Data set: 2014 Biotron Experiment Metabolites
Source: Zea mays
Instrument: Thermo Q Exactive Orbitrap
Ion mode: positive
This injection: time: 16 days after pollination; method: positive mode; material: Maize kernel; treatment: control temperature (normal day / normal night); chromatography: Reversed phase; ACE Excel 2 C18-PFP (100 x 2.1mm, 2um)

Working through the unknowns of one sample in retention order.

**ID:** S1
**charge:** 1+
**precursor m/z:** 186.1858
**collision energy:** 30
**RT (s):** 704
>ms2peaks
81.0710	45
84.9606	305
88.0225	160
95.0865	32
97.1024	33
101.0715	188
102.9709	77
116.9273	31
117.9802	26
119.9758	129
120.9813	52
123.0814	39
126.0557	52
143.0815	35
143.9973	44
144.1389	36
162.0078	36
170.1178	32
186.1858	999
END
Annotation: Low-mass fragments fit 97.1024 C7H13+. The spectrum may be mixed.

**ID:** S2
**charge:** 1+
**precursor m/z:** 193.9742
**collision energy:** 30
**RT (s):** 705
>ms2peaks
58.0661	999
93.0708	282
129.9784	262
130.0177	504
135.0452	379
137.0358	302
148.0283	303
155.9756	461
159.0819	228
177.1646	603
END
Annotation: Unknown.

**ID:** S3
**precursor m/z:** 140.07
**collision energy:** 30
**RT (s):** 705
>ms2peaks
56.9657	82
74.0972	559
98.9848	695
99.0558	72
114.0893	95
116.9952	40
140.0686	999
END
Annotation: Low-mass fragments fit 99.0558 C4H7N2O+, 74.0972 C4H12N+.

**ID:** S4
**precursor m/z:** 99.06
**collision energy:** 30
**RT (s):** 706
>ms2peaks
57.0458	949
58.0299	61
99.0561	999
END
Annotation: Unknown. The spectrum may be mixed.

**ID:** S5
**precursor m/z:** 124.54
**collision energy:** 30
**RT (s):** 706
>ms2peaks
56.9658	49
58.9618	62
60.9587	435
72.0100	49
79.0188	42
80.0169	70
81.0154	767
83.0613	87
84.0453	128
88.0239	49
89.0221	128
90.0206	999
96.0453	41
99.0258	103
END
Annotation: Unknown.

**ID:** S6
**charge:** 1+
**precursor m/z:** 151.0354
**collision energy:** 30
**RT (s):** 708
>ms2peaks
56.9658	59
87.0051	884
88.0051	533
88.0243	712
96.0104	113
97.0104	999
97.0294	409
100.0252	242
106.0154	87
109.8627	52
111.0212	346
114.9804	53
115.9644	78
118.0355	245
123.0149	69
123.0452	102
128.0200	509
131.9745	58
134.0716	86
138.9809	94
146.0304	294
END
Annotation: Probably not a sample metabolite as such: magnesium adduct ion, MgC5H7N2O2+. The spectrum may be mixed.

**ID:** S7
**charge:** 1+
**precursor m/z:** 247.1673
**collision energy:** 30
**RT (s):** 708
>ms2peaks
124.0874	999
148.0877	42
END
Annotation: Possibly a dimer of the ion at 124.0874. Low-mass fragments fit 124.0874 C6H10N3+.

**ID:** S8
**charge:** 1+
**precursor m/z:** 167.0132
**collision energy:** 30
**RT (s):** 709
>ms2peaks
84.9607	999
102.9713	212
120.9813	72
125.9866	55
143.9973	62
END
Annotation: Reads as inorganic or metal-containing ion.

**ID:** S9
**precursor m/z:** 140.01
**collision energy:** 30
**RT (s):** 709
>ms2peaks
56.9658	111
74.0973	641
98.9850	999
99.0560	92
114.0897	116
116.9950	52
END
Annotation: Unassigned. The spectrum may be mixed.

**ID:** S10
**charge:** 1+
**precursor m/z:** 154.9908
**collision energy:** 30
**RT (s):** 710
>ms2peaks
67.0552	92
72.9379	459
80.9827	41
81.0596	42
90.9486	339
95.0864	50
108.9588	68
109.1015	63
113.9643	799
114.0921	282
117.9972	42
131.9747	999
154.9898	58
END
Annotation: Reads as inorganic or metal-containing ion.

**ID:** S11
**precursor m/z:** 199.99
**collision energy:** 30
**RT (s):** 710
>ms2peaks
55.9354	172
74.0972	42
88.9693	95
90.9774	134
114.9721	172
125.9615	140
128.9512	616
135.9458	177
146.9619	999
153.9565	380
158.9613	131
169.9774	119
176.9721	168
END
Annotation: Reads as inorganic or metal-containing ion.

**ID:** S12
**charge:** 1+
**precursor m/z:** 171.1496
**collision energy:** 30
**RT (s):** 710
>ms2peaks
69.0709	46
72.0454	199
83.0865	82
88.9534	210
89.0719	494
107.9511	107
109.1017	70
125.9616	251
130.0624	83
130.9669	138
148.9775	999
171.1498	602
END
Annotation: Low-mass fragments fit 109.1017 C8H13+, 89.0719 C3H9N2O+, 83.0865 C6H11+, 72.0454 C3H6NO+.

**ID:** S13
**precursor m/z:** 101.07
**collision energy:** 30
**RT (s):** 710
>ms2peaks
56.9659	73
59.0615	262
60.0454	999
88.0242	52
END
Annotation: Low-mass fragments fit 60.0454 C2H6NO+, 59.0615 C2H7N2+.

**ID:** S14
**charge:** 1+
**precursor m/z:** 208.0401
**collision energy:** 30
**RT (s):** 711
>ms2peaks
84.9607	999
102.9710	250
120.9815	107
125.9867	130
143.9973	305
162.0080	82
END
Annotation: Probably not a sample metabolite as such: calcium adduct ion, CaC7H10N3O2+.

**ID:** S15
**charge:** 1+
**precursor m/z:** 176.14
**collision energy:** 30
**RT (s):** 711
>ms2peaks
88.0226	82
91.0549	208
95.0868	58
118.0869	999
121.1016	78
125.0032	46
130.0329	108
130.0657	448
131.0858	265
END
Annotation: Low-mass fragments fit 118.0869 C5H12NO2+.

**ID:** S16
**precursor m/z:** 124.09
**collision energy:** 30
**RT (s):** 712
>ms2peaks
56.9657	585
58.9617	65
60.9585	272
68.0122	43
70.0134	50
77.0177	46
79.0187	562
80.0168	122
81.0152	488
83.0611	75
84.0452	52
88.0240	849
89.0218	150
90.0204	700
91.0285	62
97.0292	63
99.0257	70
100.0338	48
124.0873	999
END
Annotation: No annotation.

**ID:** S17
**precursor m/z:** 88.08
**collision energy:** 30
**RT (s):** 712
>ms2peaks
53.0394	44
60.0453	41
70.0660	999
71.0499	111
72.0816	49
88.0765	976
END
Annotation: No annotation. The spectrum may be mixed.

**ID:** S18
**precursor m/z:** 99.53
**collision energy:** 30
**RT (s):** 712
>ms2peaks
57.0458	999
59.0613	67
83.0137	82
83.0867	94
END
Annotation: Unknown. The spectrum may be mixed.

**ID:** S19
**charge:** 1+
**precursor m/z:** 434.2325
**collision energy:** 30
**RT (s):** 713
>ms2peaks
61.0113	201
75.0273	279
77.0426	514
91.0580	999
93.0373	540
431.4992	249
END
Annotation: No annotation.
